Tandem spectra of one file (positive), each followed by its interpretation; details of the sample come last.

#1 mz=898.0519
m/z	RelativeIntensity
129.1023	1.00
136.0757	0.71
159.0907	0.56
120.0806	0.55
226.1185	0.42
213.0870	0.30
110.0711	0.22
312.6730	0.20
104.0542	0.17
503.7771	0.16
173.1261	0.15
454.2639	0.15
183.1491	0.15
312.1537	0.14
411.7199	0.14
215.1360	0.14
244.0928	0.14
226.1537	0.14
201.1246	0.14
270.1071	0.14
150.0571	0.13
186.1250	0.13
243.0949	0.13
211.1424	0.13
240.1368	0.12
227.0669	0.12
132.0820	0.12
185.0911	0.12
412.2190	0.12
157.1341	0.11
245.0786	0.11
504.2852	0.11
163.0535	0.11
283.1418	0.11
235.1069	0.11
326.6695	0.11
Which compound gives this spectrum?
Low-mass fragments fit 132.0820 C9H10N+. tR 6.5 min.

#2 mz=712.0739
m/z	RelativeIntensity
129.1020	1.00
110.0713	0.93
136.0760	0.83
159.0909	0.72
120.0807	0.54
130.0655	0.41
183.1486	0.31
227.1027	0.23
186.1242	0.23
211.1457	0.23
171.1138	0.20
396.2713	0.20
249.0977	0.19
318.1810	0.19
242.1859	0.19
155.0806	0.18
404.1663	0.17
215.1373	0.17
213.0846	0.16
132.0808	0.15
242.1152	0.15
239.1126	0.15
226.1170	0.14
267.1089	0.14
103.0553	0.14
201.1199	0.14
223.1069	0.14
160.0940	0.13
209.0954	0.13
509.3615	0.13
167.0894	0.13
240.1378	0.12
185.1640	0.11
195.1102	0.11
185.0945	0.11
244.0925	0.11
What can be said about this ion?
Low-mass fragments fit 132.0808 C9H10N+, 130.0655 C9H8N+, 103.0553 C8H7+. tR 6.5 min.

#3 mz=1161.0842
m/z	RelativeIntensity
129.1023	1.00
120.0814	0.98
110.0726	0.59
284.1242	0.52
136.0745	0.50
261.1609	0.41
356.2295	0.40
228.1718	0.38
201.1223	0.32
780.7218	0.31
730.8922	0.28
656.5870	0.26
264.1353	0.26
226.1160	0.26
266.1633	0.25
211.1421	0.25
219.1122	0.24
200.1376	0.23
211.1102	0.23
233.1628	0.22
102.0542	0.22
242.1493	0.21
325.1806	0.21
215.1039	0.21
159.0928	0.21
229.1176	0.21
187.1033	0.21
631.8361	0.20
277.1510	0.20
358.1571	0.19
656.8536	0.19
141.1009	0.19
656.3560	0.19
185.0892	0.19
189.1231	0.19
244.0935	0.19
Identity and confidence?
Low-mass fragments fit 102.0542 C4H8NO2+. tR 6.5 min.

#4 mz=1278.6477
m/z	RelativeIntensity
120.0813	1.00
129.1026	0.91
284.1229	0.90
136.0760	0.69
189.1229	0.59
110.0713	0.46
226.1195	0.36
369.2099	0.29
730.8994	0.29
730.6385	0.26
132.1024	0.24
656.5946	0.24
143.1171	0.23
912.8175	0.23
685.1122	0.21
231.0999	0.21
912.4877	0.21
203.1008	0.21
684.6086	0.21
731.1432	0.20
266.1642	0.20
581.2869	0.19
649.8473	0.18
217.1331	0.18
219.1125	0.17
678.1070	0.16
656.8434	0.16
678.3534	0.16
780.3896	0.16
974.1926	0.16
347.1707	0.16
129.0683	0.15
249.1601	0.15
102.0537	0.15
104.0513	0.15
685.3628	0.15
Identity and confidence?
Low-mass fragments fit 102.0537 C4H8NO2+. tR 6.5 min.

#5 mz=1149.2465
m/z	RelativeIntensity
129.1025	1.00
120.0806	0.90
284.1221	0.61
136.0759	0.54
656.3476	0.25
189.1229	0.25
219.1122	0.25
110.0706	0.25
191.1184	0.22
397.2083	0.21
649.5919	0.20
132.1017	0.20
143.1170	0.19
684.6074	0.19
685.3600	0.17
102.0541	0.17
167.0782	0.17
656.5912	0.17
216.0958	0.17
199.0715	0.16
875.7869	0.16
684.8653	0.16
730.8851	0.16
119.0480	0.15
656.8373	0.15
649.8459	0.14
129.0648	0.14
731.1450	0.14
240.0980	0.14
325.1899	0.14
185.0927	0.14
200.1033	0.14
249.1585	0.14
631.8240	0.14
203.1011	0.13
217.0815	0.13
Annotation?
Low-mass fragments fit 102.0541 C4H8NO2+. tR 6.5 min.

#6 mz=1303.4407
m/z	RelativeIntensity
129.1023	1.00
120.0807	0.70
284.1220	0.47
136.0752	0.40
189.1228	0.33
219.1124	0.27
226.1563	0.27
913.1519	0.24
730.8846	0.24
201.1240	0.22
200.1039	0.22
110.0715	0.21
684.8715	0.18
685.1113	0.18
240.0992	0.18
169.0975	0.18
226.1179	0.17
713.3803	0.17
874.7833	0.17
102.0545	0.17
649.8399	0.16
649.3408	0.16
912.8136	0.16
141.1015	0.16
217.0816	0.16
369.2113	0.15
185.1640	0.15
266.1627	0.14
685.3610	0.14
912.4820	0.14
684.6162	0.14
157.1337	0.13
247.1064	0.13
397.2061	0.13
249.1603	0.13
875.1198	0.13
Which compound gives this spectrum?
Low-mass fragments fit 102.0545 C4H8NO2+. tR 6.5 min.

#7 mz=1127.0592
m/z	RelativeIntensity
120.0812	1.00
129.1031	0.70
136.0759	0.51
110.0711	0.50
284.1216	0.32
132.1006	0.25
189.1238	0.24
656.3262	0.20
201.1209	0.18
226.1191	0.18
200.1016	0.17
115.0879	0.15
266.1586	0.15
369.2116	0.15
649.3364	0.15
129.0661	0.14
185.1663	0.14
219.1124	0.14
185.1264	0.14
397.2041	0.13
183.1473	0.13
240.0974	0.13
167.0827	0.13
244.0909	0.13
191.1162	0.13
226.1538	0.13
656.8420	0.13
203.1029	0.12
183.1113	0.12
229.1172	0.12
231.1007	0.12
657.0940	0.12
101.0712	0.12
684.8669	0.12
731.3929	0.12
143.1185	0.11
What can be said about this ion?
Low-mass fragments fit 115.0879 C5H11N2O+, 101.0712 C4H9N2O+. tR 6.5 min.

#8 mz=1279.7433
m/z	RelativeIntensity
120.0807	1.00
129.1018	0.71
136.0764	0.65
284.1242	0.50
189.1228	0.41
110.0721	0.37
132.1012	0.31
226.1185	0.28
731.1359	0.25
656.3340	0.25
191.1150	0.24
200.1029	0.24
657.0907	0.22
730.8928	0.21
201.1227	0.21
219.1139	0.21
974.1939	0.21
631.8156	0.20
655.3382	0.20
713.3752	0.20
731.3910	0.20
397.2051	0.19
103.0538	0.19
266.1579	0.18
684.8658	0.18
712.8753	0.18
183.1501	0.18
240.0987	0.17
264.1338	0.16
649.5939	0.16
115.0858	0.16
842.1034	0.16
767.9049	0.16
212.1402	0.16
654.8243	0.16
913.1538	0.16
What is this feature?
Low-mass fragments fit 115.0858 C5H11N2O+. tR 6.5 min.

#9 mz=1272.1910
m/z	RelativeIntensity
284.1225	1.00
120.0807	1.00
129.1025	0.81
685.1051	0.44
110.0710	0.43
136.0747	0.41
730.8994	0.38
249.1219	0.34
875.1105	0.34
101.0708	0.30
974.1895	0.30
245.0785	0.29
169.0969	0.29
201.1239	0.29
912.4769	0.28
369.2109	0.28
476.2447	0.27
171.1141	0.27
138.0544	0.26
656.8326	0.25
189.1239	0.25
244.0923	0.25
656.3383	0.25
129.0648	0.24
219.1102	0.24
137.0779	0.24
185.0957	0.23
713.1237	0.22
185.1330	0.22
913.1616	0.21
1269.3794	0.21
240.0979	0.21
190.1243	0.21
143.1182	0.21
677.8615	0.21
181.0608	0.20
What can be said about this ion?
Low-mass fragments fit 101.0708 C4H9N2O+. tR 6.6 min.

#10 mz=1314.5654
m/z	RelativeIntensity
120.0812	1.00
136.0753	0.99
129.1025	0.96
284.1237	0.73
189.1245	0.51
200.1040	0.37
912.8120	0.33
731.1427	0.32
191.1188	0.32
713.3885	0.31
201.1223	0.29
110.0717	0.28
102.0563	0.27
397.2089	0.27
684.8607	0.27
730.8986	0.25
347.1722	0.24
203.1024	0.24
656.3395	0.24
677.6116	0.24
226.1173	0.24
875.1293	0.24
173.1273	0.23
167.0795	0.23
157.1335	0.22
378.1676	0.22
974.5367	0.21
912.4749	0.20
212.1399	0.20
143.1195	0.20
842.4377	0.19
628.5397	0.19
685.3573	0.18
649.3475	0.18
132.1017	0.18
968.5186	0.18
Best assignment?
Low-mass fragments fit 102.0563 C4H8NO2+. tR 6.6 min.

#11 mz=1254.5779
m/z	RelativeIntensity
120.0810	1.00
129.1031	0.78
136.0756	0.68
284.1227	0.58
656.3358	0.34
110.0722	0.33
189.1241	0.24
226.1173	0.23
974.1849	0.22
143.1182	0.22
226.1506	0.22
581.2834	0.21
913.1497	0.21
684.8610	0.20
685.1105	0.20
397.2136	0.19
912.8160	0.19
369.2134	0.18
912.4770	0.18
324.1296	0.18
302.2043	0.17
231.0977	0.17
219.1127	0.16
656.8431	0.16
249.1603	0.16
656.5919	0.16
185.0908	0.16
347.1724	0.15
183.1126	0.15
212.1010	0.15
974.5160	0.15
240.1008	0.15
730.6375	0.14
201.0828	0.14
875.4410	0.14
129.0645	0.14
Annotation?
Not annotated. tR 6.6 min.

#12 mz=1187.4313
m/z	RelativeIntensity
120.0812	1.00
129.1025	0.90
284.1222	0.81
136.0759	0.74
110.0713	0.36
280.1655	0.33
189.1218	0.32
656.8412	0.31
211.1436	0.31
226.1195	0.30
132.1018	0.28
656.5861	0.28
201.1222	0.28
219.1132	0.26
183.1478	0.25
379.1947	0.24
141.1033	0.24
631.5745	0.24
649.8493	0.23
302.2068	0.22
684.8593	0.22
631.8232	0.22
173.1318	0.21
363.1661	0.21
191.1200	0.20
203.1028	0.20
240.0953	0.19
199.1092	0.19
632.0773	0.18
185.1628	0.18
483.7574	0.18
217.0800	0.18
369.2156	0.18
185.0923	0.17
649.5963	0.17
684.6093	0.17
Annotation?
Low-mass fragments fit 141.1033 C7H13N2O+. tR 6.6 min.

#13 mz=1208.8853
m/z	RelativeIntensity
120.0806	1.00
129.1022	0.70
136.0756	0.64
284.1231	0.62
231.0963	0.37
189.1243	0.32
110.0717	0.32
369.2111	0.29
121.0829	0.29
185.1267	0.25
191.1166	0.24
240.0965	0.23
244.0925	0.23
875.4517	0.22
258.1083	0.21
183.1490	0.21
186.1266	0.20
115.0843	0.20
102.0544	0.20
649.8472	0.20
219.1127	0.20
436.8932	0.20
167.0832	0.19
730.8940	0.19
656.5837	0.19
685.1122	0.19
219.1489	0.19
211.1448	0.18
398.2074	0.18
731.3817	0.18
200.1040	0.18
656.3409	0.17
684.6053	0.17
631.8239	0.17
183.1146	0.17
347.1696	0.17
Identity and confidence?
Low-mass fragments fit 102.0544 C4H8NO2+. tR 6.6 min.

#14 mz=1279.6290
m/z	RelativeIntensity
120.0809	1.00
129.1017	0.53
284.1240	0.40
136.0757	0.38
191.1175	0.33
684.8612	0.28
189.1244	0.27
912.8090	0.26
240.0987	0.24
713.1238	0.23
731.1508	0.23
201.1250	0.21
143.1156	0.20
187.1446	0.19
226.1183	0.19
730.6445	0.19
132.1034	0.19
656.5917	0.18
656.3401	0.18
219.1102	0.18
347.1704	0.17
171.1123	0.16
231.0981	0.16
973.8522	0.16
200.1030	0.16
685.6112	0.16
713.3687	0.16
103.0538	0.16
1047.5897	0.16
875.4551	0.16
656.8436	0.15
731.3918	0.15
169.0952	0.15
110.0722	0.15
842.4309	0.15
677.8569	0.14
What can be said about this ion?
Unassigned. tR 6.6 min.

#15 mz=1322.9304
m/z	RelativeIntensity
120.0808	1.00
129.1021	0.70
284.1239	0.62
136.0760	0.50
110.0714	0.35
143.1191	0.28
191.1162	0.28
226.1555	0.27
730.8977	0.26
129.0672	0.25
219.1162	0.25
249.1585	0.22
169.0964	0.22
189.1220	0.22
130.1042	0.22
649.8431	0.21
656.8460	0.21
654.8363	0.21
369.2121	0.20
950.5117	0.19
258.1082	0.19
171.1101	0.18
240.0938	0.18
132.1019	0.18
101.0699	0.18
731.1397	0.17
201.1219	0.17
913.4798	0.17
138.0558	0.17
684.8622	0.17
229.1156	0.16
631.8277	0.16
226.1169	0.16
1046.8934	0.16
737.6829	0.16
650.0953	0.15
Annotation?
Low-mass fragments fit 143.1191 C7H15N2O+, 138.0558 C7H8NO2+, 101.0699 C4H9N2O+. tR 6.6 min.

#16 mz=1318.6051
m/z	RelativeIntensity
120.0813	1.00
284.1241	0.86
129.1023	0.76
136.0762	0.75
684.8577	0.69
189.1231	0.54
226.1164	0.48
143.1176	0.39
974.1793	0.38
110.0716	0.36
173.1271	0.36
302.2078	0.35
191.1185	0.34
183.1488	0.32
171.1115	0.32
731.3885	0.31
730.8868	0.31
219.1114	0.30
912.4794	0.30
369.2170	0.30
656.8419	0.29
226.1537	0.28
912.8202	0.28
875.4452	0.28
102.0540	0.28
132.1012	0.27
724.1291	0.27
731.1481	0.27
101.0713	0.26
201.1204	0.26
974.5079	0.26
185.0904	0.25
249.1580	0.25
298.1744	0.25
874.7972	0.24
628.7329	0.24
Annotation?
Low-mass fragments fit 102.0540 C4H8NO2+, 101.0713 C4H9N2O+. tR 6.6 min.

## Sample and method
Species: Homo sapiens
Instrument: maXis
Method: aqueous extract, maXis
Material: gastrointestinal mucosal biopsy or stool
Study: Human dataset
Tags: Human, Gastrointestinal tract
